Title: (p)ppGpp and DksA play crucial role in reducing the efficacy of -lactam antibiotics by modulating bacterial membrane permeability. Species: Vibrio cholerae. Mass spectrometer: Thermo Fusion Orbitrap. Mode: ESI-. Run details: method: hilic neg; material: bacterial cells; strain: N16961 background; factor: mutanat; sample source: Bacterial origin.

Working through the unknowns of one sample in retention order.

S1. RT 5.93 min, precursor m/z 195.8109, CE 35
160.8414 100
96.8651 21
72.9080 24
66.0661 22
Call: Reads as inorganic or metal-containing ion.

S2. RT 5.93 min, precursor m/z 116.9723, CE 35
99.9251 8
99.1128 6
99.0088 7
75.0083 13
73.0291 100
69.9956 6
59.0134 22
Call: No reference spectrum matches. No confident formula. The spectrum may be mixed.

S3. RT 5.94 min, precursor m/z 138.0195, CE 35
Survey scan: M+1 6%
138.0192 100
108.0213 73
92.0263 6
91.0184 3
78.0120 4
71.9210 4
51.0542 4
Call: C6H4NO3-; most likely C6H5NO3 as [M-H]-. No structure assigned.

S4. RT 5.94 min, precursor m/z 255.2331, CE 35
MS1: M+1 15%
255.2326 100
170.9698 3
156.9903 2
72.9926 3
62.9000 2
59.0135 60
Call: C16H31O2-; most likely C16H32O2 as [M-H]-. No structure assigned.
Ranked candidates for C16H32O2 [M-H]-: tetradecan-2-yl acetate, CCCCCCCCCCCCC(C)OC(C)=O 9%; tetradecan-6-yl acetate, CCCCCCCCC(CCCCC)OC(C)=O 7%; tetradecan-7-yl acetate, CCCCCCCC(CCCCCC)OC(C)=O 6%; none of these 78%

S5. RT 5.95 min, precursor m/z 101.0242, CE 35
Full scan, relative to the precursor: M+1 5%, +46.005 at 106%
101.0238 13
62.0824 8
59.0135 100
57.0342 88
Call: Fragment formulas: 59.0135 C2H3O2-, 57.0342 C3H5O-. C4H5O3-; most likely C4H6O3 as [M-H]-. No structure assigned.
Ranked candidates for C4H6O3 [M-H]-: 3-hydroxybut-2-enoic acid, CC(O)=CC(=O)O 18%; 3-hydroxybut-3-enoic Acid, C=C(O)CC(=O)O 3%; buta-1,3-diene-1,1,3-triol, C=C(O)C=C(O)O 3%; none of these 76%

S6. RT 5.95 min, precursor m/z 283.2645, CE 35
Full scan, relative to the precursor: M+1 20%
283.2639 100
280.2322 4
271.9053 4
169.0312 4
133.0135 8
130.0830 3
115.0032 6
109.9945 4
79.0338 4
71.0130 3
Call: Tentative composition C18H35O2-.

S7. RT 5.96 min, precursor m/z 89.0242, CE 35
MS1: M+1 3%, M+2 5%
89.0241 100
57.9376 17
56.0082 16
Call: Tentative composition C3H5O3-. This scan alone may not settle the call.

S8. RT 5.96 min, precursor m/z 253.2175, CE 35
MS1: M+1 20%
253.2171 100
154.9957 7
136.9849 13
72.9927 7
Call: Tentative composition C16H29O2-. This scan alone may not settle the call.

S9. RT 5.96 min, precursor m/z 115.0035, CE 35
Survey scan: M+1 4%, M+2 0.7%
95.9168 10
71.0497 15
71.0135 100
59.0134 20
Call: Fragments: 71.0135 C3H3O2-, 59.0134 C2H3O2-. Tentatively Fumaric acid, O=C(O)C=CC(=O)O (C4H4O4, [M-H]-).
Ranked candidates for C4H4O4 [M-H]-: Fumaric acid, O=C(O)C=CC(=O)O 53%; none of these 47%

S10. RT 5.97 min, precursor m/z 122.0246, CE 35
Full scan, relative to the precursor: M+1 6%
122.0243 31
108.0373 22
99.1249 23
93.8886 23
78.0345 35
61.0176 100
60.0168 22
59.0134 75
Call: C6H4NO2-; most likely C6H5NO2 as [M-H]-. No structure assigned.

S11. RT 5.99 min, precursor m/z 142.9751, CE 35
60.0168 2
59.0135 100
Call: Tentative composition C2H4ClO5-. This ion alone may not settle the call. The spectrum may be mixed.

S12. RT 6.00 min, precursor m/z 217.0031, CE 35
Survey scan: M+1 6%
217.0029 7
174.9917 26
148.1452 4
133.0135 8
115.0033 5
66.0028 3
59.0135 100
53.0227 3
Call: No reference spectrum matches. Formula candidates: C4H11O6P2- (58% of fragment height). Mass differences fit C2H2O to 174.9917.

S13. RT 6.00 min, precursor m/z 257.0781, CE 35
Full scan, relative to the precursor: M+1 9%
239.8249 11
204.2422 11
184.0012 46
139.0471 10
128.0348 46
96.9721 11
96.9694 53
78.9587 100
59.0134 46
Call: Composition C10H13N2O6-; not identified further. This scan alone may not settle the call. Some main peaks are unassigned, so the spectrum may be mixed.

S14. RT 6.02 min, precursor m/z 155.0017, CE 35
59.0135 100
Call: Tentative composition C3H7O5S-. This spectrum alone may not be enough to confirm it.
Ranked candidates for C3H8O5S [M-H]-: LLQ, O=S(=O)(O)CC(O)CO 45%; 2,2-dihydroxypropane-1-sulfonic acid, CC(O)(O)CS(=O)(=O)O 3%; none of these 52%

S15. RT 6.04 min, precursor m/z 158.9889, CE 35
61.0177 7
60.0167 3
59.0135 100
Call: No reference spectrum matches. Formula candidates: C3H8ClO3S- (56% of fragment height).
